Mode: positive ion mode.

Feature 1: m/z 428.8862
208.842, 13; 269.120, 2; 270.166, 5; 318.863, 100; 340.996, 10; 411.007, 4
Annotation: Reads as inorganic or metal-containing ion. This scan alone may not settle the call. Observed at 68 s.

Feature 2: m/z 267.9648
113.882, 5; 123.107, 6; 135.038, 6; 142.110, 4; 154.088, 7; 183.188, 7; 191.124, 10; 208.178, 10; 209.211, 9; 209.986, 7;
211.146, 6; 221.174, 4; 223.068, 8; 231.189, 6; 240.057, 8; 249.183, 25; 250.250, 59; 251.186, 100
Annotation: Reads as inorganic or metal-containing ion. This scan alone may not settle the call. Observed at 85 s.

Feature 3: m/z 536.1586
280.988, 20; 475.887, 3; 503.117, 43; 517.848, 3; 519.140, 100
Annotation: Reads as siloxane background ion. This scan alone may not settle the call. Observed at 84 s.

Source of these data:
Sample origin: Homo sapiens
Acquired on: LTQ Orbitrap Velos
Preparation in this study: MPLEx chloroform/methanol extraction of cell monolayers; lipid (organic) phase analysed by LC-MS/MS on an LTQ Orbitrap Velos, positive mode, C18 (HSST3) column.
Sample: method: lipidomics LC-MS/MS, positive mode, C18 column, LTQ Orbitrap Velos; time: 36 h; treatment: pandemic H1N1 influenza virus (Cal04); strain: Calu-3; extract: MPLEx chloroform/methanol, organic phase (lipids); material: cultured lung cells, lipid extract
Dataset: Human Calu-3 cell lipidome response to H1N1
